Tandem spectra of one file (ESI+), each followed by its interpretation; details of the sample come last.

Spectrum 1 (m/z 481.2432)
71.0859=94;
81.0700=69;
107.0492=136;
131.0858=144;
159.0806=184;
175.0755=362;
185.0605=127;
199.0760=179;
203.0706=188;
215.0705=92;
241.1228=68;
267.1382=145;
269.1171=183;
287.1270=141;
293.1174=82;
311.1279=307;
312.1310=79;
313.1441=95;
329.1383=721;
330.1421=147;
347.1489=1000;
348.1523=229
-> By mass alone: 131.0858 C10H11+, 107.0492 C7H7O+, 81.0700 C6H9+, 71.0859 C5H11+. Retention 3.4 min.

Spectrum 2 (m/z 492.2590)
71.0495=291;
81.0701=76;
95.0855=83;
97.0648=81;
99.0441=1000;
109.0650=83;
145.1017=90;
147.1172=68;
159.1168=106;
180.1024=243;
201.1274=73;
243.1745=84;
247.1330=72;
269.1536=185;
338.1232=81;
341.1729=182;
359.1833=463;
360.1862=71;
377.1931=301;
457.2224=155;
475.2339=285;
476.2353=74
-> Best ion formula, uncertain: C26H38NO8+. Retention 3.4 min.
Fragment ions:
m/z 71.0495 C4H7O+
m/z 81.0701 C6H9+
m/z 95.0855 C7H11+
m/z 97.0648 C6H9O+
m/z 99.0441 C5H7O2+
m/z 109.0650 C7H9O+
m/z 145.1017 C11H13+
m/z 147.1172 C11H15+
m/z 159.1168 C12H15+
m/z 180.1024 C10H14NO2+
m/z 201.1274 C14H17O+
m/z 243.1745 C17H23O+
m/z 247.1330 C15H19O3+
m/z 269.1536 C18H21O2+
m/z 338.1232 C16H20NO7+
m/z 457.2224 C26H33O7+
m/z 475.2339 C26H35O8+

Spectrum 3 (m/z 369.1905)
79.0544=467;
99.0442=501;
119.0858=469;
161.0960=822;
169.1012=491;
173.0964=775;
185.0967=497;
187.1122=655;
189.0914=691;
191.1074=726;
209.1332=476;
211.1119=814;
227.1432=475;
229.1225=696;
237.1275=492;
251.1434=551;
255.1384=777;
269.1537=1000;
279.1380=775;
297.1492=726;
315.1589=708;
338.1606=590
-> Best ion formula, uncertain: C19H29O7+. Retention 3.4 min.
Fragment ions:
m/z 79.0544 C6H7+
m/z 99.0442 C5H7O2+
m/z 119.0858 C9H11+
m/z 161.0960 C11H13O+
m/z 169.1012 C13H13+
m/z 173.0964 C12H13O+
m/z 185.0967 C13H13O+
m/z 187.1122 C13H15O+
m/z 189.0914 C12H13O2+
m/z 191.1074 C12H15O2+
m/z 209.1332 C16H17+
m/z 227.1432 C16H19O+
m/z 237.1275 C17H17O+
m/z 251.1434 C18H19O+
m/z 255.1384 C17H19O2+
m/z 269.1537 C18H21O2+
m/z 279.1380 C19H19O2+
m/z 297.1492 C19H21O3+
m/z 315.1589 C19H23O4+

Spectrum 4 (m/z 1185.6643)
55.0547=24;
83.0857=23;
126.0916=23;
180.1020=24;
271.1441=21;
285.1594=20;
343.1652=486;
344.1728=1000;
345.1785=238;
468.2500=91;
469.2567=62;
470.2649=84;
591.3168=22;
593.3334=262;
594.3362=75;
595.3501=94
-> Ion C66H89N8O12+, likely [2M+H]+ of C33H44N4O6; structure open. Class: Tetrapyrroles and derivatives. This ion alone may not settle the call. Retention 3.4 min.
Fragment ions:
m/z 343.1652 C19H23N2O4+
m/z 344.1728 C17H22N5O3+
m/z 469.2567 C24H33N6O4+
m/z 470.2649 C26H36N3O5+

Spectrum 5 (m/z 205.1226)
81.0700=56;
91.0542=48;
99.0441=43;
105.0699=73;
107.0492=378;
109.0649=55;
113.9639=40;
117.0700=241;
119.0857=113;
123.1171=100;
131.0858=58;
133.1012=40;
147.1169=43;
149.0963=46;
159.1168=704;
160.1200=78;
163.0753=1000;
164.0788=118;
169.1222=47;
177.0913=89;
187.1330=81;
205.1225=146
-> [M+H-H2O]+ of C13H18O3; probably 2-Hydroxyibuprofen, CC(C(=O)O)c1ccc(CC(C)(C)O)cc1 or a near isomer. Class: Phenylpropanoic acids. Retention 3.4 min.
Fragment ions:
m/z 81.0700 C6H9+
m/z 91.0542 C7H7+
m/z 99.0441 C5H7O2+
m/z 105.0699 C8H9+
m/z 107.0492 C7H7O+
m/z 109.0649 C7H9O+
m/z 117.0700 C9H9+
m/z 119.0857 C9H11+
m/z 123.1171 C9H15+
m/z 131.0858 C10H11+
m/z 147.1169 C11H15+
m/z 149.0963 C10H13O+
m/z 159.1168 C12H15+
m/z 163.0753 C10H11O2+
m/z 177.0913 C11H13O2+
m/z 205.1225 precursor
Ranked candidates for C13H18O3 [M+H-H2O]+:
2-Hydroxyibuprofen, CC(C(=O)O)c1ccc(CC(C)(C)O)cc1, p=0.45
1-Hydroxyibuprofen, CC(C(=O)O)c1ccc(C(O)C(C)C)cc1, p=0.03
none of these, p=0.52

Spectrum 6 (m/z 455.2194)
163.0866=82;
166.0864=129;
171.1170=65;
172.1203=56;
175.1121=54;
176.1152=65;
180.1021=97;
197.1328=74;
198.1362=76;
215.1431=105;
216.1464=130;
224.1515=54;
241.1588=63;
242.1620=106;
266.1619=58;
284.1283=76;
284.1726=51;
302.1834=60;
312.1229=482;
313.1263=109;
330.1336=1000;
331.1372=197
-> Best ion formula, uncertain: C25H31N2O6+. Retention 3.5 min.
Fragment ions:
m/z 163.0866 C9H11N2O+
m/z 166.0864 C9H12NO2+
m/z 171.1170 C13H15+
m/z 175.1121 C12H15O+
m/z 180.1021 C10H14NO2+
m/z 197.1328 C15H17+
m/z 215.1431 C15H19O+
m/z 241.1588 C17H21O+
m/z 284.1283 C17H18NO3+
m/z 312.1229 C18H18NO4+
m/z 330.1336 C18H20NO5+

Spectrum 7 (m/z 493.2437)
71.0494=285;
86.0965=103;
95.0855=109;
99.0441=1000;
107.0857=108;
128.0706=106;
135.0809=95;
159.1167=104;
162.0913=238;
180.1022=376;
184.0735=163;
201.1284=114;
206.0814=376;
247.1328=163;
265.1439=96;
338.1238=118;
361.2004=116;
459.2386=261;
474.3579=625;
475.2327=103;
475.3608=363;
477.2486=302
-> Precursor loses H2O to 475.2327. By mass alone: 159.1167 C12H15+, 135.0809 C9H11O+, 128.0706 C6H10NO2+, 107.0857 C8H11+, 99.0441 C5H7O2+, 95.0855 C7H11+, 86.0965 C5H12N+, 71.0494 C4H7O+. Retention 3.3 min.

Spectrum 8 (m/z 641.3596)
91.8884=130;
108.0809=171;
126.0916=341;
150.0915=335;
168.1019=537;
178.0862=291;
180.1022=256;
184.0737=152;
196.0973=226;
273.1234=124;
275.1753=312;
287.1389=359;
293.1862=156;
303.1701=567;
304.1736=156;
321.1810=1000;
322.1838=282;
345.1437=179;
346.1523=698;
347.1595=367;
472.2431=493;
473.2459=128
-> The ion at 321.1810 would be the monomer if this is a proton-bound dimer. By mass alone: 150.0915 C9H12NO+, 126.0916 C7H12NO+, 108.0809 C7H10N+. Retention 3.3 min.
